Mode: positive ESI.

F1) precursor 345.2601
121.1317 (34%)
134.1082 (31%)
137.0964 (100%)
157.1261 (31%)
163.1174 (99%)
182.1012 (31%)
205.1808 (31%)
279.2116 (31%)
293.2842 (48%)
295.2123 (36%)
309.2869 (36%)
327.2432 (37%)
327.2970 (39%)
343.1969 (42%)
Small ions: 137.0964 C9H13O+. It comes off at 3.6 min.

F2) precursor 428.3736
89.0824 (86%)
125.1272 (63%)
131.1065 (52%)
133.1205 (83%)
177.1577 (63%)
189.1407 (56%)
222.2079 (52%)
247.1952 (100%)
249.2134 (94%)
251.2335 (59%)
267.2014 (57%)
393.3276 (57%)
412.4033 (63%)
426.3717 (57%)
Tentative composition C25H50NO4+. Much of the strong signal is not assigned to this ion. It comes off at 3.6 min.

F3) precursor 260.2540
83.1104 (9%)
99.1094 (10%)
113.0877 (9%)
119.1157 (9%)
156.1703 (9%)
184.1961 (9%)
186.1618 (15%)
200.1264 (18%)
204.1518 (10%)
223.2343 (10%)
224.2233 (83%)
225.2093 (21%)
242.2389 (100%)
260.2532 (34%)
Unassigned. It comes off at 3.7 min.

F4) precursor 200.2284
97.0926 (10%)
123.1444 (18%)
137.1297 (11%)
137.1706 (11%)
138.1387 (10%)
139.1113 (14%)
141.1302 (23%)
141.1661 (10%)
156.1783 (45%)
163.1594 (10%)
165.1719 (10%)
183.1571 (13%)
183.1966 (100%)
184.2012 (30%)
Unknown. It comes off at 3.7 min.

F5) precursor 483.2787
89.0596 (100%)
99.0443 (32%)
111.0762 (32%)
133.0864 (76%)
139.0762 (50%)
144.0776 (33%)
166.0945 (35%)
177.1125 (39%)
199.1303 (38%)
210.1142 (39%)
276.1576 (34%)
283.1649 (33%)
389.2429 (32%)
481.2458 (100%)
Small ions: 139.0762 C8H11O2+, 133.0864 C6H13O3+, 89.0596 C4H9O2+. It comes off at 3.7 min.

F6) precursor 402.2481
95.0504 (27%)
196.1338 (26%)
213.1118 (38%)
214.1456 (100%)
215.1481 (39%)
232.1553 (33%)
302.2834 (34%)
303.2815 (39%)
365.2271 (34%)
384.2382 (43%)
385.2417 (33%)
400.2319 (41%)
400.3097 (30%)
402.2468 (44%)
Losses from the precursor: H2O to 384.2382. It comes off at 4.3 min.

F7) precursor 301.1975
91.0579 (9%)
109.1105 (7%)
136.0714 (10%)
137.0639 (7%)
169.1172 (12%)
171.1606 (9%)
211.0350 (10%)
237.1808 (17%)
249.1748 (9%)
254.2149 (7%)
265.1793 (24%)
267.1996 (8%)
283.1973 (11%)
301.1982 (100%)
Losses from the precursor: CH2O2 + H2O to 237.1808. It comes off at 4.6 min.

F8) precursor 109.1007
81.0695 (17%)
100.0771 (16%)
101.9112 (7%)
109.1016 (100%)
Losses from the precursor: C2H4 to 81.0695. Tentative composition C8H13+. Possibly formed in the source. It comes off at 4.7 min.

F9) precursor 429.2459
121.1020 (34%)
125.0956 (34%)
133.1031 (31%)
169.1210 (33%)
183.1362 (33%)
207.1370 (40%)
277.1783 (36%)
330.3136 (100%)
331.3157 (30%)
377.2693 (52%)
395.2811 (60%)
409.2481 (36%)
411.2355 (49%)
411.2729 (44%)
Losses from the precursor: H2O to 411.2355. Small ions: 121.1020 C9H13+. It comes off at 4.8 min.

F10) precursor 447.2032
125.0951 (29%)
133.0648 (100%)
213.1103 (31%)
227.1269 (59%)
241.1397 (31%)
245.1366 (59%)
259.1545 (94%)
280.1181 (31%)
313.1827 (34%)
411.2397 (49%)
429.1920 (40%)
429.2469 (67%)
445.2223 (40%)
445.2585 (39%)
Losses from the precursor: H2O to 429.1920. Tentative composition C24H31O8+. A better scan would help confirm this. It comes off at 4.9 min.

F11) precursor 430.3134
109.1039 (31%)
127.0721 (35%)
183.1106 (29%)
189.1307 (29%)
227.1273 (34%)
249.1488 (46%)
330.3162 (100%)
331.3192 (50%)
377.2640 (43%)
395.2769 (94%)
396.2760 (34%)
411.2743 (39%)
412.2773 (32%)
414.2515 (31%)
Losses from the precursor: H2O + NH3 to 395.2769. It comes off at 4.9 min.

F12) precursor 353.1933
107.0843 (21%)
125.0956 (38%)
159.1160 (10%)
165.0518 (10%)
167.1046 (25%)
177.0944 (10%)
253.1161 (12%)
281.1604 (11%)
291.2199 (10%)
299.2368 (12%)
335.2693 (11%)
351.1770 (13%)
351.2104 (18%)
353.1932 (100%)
Tentative composition C17H30NaO6+. Another ion of the same compound would help confirm this. It comes off at 5.1 min.

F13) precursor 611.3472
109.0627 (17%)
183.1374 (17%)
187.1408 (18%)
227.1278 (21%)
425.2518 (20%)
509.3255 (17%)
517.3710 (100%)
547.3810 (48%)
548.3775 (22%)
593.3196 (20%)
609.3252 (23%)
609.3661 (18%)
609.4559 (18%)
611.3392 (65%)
No confident match or formula. It comes off at 6.1 min.

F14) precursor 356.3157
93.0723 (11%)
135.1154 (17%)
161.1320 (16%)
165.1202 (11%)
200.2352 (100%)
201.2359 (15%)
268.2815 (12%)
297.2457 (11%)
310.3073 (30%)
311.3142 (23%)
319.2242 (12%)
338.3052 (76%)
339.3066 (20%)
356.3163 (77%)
Losses from the precursor: H2O to 338.3052. Fragment formulas: 338.3052 C21H40NO2+, 161.1320 C12H17+. The ion is C21H42NO3+. It comes off at 7.1 min.

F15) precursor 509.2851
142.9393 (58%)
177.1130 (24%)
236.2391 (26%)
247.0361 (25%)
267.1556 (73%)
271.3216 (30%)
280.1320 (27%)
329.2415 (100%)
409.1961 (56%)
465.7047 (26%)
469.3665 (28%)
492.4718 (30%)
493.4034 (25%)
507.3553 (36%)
Unassigned. It comes off at 9.8 min.

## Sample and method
Listed for the study as a whole: Homo sapiens, environmental samples
Acquired on: maXis
Preparation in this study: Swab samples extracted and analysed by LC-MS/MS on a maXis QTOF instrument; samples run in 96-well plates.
Sample metadata: material: house wall surface
Data set: Amazon skin and environmental samples
Accession: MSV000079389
